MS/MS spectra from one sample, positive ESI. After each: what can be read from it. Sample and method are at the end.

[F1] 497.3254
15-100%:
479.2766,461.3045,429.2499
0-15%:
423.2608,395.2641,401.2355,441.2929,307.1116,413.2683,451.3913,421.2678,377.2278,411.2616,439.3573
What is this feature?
Ion formula C31H45O5+; adduct and structure open. A better scan would help confirm this. Some main peaks are unassigned, so the spectrum may be mixed. RT = 374 s

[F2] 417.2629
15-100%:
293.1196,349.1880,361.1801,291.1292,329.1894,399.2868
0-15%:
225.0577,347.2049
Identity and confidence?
Ion formula C25H37O5+; adduct and structure open. A better scan would help confirm this. Some main peaks are unassigned, so the spectrum may be mixed. RT = 376 s

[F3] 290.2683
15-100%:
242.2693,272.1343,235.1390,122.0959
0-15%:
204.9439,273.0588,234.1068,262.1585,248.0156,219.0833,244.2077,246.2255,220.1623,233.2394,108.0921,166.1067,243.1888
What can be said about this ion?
Tentative composition C16H36NO3+. A better scan would help confirm this. RT = 378 s

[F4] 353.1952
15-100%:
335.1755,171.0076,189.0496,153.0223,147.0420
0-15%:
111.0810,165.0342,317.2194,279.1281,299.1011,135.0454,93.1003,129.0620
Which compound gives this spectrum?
Ion formula C19H29O6+; adduct and structure open. A better scan would help confirm this. Some main peaks are unassigned, so the spectrum may be mixed. RT = 382 s

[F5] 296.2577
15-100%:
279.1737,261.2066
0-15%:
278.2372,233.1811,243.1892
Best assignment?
Ion formula C18H34NO2+; adduct and structure open. A better scan would help confirm this. Some main peaks are unassigned, so the spectrum may be mixed. RT = 383 s

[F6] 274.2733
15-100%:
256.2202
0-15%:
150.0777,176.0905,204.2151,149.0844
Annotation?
Ion formula C16H36NO2+; adduct and structure open. Some main peaks are unassigned, so the spectrum may be mixed. RT = 385 s

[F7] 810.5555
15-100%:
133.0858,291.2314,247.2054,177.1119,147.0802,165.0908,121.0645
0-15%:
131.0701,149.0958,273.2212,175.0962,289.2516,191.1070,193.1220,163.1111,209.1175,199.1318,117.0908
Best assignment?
[M+NH4]+ of C41H76O14; a weak lead is CCCCCCCCCc1ccc(OCCOCCOCCOCCOCCOCCOCCOCCOCCOCCOCCOCCOCCO)cc1 or something close to it. RT = 389 s.
Fragment ions: 121.0645 C8H9O+; 131.0701 C6H11O3+; 133.0858 C6H13O3+; 147.0802 C10H11O+; 149.0958 C10H13O+; 163.1111 C11H15O+; 165.0908 C10H13O2+; 175.0962 C8H15O4+; 177.1119 C8H17O4+; 191.1070 C12H15O2+; 193.1220 C12H17O2+; 209.1175 C12H17O3+; 247.2054 C17H27O+; 273.2212 C19H29O+; 289.2516 C20H33O+; 291.2314 C19H31O2+
Candidates for C41H76O14 [M+NH4]+, with the chance of each: CCCCCCCCCc1ccc(OCCOCCOCCOCCOCCOCCOCCOCCOCCOCCOCCOCCOCCO)cc1: 38%; CCC(C)CCC(CC)c1ccc(OCCOCCOCCOCCOCCOCCOCCOCCOCCOCCOCCOCCOCCO)cc1: 6%; CCCCCCC(C)(C)c1ccc(OCCOCCOCCOCCOCCOCCOCCOCCOCCOCCOCCOCCOCCO)cc1: 5%; CCCCCC(C)(CC)c1ccc(OCCOCCOCCOCCOCCOCCOCCOCCOCCOCCOCCOCCOCCO)cc1: 4%; not listed: 47%

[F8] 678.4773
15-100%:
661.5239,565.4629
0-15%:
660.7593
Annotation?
Ion formula C35H68NO11+; adduct and structure open. A better scan would help confirm this. Some main peaks are unassigned, so the spectrum may be mixed. RT = 390 s

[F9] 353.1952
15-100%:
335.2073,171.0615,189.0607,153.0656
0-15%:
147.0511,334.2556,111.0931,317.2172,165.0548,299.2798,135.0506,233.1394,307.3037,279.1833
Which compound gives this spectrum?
Ion formula C19H29O6+; adduct and structure open. A better scan would help confirm this. Some main peaks are unassigned, so the spectrum may be mixed. RT = 391 s

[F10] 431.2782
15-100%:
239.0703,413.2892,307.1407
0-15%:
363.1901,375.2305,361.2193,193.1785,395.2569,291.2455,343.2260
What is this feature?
Tentative composition C26H39O5+. A better scan would help confirm this. Some main peaks are unassigned, so the spectrum may be mixed. RT = 391 s

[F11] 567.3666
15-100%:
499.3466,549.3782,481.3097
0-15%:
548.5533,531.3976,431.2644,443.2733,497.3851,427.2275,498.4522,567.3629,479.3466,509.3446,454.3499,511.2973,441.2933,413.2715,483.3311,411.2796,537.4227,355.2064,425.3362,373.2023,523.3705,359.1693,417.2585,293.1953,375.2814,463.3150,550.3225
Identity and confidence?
Ion formula C35H51O6+; adduct and structure open. A better scan would help confirm this. Some main peaks are unassigned, so the spectrum may be mixed. RT = 392 s

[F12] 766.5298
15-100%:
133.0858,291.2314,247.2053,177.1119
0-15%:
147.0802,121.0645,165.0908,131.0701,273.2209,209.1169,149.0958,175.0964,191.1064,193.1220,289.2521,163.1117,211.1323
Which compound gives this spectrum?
[M+NH4]+ of C39H72O13; a weak lead is CCCCCCCCCc1ccc(OCCOCCOCCOCCOCCOCCOCCOCCOCCOCCOCCOCCO)cc1 or something close to it. RT = 392 s.
Fragment ions: 121.0645 C8H9O+; 131.0701 C6H11O3+; 133.0858 C6H13O3+; 147.0802 C10H11O+; 149.0958 C10H13O+; 163.1117 C11H15O+; 165.0908 C10H13O2+; 175.0964 C8H15O4+; 177.1119 C8H17O4+; 191.1064 C12H15O2+; 193.1220 C12H17O2+; 209.1169 C12H17O3+; 247.2053 C17H27O+; 273.2209 C19H29O+; 289.2521 C20H33O+; 291.2314 C19H31O2+
Candidates for C39H72O13 [M+NH4]+, with the chance of each: CCCCCCCCCc1ccc(OCCOCCOCCOCCOCCOCCOCCOCCOCCOCCOCCOCCO)cc1: 36%; CCC(C)CCC(CC)c1ccc(OCCOCCOCCOCCOCCOCCOCCOCCOCCOCCOCCOCCO)cc1: 4%; CCCCCCC(C)(C)c1ccc(OCCOCCOCCOCCOCCOCCOCCOCCOCCOCCOCCOCCO)cc1: 3%; not listed: 57%

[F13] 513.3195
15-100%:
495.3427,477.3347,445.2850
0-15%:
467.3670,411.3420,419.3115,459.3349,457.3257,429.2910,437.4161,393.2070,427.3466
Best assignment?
Ion formula C31H45O6+; adduct and structure open. A better scan would help confirm this. Some main peaks are unassigned, so the spectrum may be mixed. RT = 393 s

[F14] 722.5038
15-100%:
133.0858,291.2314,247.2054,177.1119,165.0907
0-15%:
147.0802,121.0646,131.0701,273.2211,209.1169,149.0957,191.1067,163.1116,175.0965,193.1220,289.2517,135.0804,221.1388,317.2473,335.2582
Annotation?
[M+NH4]+ of C37H68O12; a weak lead is CCCCCCCCCc1ccc(OCCOCCOCCOCCOCCOCCOCCOCCOCCOCCOCCO)cc1 or something close to it. Class: Phenol ethers. RT = 394 s.
Fragment ions: 121.0646 C8H9O+; 131.0701 C6H11O3+; 133.0858 C6H13O3+; 147.0802 C10H11O+; 149.0957 C10H13O+; 163.1116 C11H15O+; 165.0907 C10H13O2+; 175.0965 C8H15O4+; 177.1119 C8H17O4+; 191.1067 C12H15O2+; 209.1169 C12H17O3+; 247.2054 C17H27O+; 273.2211 C19H29O+; 291.2314 C19H31O2+
Candidates for C37H68O12 [M+NH4]+, with the chance of each: CCCCCCCCCc1ccc(OCCOCCOCCOCCOCCOCCOCCOCCOCCOCCOCCO)cc1: 39%; CCCCCCC(C)(C)c1ccc(OCCOCCOCCOCCOCCOCCOCCOCCOCCOCCOCCO)cc1: 5%; CCC(C)CCC(CC)c1ccc(OCCOCCOCCOCCOCCOCCOCCOCCOCCOCCOCCO)cc1: 5%; CCCCCC(C)(CC)c1ccc(OCCOCCOCCOCCOCCOCCOCCOCCOCCOCCOCCO)cc1: 4%; not listed: 47%

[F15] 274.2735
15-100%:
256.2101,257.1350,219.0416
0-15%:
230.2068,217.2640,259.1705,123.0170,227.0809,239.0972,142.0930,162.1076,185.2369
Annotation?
Tentative composition C16H36NO2+. Some main peaks are unassigned, so the spectrum may be mixed. RT = 395 s

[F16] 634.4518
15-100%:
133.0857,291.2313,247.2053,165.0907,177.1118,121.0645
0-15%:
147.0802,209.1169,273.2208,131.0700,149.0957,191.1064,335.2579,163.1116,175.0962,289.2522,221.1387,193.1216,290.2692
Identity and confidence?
[M+NH4]+ of C33H60O10; best candidate, uncertain: Nonoxynol-9, CCCCCCCCCc1ccc(OCCOCCOCCOCCOCCOCCOCCOCCOCCO)cc1. RT = 395 s.
Fragment ions: 121.0645 C8H9O+; 131.0700 C6H11O3+; 133.0857 C6H13O3+; 147.0802 C10H11O+; 149.0957 C10H13O+; 163.1116 C11H15O+; 165.0907 C10H13O2+; 177.1118 C8H17O4+; 191.1064 C12H15O2+; 209.1169 C12H17O3+; 247.2053 C17H27O+; 273.2208 C19H29O+; 291.2313 C19H31O2+; 335.2579 C21H35O3+
Candidates for C33H60O10 [M+NH4]+, with the chance of each: Nonoxynol-9, CCCCCCCCCc1ccc(OCCOCCOCCOCCOCCOCCOCCOCCOCCO)cc1: 52%; CCC(C)CCC(CC)c1ccc(OCCOCCOCCOCCOCCOCCOCCOCCOCCO)cc1: 7%; CCC(C)CC(C)(CC)c1ccc(OCCOCCOCCOCCOCCOCCOCCOCCOCCO)cc1: 6%; CCCCCCC(C)(C)c1ccc(OCCOCCOCCOCCOCCOCCOCCOCCOCCO)cc1: 5%; not listed: 30%

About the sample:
Source given for the study: soil microbial community
Acquired on: LTQ Orbitrap Velos Pro
Treatment: rewetting with water to 19% gravimetric water
Material: arid grassland soil
Time: 180 min after wet-up
Method: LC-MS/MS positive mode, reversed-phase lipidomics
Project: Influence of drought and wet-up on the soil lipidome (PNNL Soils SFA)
